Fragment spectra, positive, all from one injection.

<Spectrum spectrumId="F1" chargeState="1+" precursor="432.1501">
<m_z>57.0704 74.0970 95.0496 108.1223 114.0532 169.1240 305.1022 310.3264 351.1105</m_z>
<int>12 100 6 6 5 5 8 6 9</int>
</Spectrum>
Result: By mass alone: 95.0496 C6H7O+, 74.0970 C4H12N+, 57.0704 C4H9+. RT = 2.2 min

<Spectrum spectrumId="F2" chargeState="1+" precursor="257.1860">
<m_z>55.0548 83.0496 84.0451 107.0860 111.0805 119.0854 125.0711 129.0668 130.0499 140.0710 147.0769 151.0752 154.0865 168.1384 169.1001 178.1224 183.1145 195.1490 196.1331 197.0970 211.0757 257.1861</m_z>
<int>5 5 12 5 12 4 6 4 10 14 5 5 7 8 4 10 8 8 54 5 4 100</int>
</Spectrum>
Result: C13H25N2O3+; most likely C13H24N2O3 as [M+H]+. No structure assigned. Estimated probability 0.83. RT = 2.3 min.
Peaks: 55.0548 C4H7+; 83.0496 C5H7O+; 84.0451 C4H6NO+; 107.0860 C8H11+; 111.0805 C7H11O+; 119.0854 C9H11+; 125.0711 C6H9N2O+; 129.0668 C5H9N2O2+; 130.0499 C5H8NO3+; 140.0710 C7H10NO2+; 147.0769 C5H11N2O3+; 154.0865 C8H12NO2+; 168.1384 C10H18NO+; 178.1224 C11H16NO+; 195.1490 C11H19N2O+; 196.1331 C11H18NO2+; 257.1861 precursor

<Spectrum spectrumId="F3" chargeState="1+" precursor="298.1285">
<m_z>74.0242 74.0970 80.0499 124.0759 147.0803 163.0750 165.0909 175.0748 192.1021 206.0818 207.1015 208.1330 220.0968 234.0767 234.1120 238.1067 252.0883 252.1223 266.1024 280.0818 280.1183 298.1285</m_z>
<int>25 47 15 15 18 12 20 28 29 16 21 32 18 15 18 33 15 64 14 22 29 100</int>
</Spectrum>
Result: C14H20NO6+; most likely C14H19NO6 as [M+H]+. No structure assigned. Likely class: Carboxylic acids and derivatives. Estimated probability 0.93. RT = 2.3 min.
Peaks: 74.0242 C2H4NO2+; 74.0970 C4H12N+; 80.0499 C5H6N+; 124.0759 C7H10NO+; 147.0803 C10H11O+; 163.0750 C10H11O2+; 165.0909 C10H13O2+; 192.1021 C11H14NO2+; 206.0818 C11H12NO3+; 207.1015 C12H15O3+; 208.1330 C12H18NO2+; 220.0968 C12H14NO3+; 234.0767 C12H12NO4+; 252.0883 C12H14NO5+; 266.1024 C13H16NO5+; 280.1183 C14H18NO5+; 298.1285 precursor

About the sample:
Source given for the study: environmental samples
Instrument: Q Exactive
Method: LC-MS/MS positive mode, Q Exactive
Material: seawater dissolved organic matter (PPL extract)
Setting: CTD cast seawater
Study: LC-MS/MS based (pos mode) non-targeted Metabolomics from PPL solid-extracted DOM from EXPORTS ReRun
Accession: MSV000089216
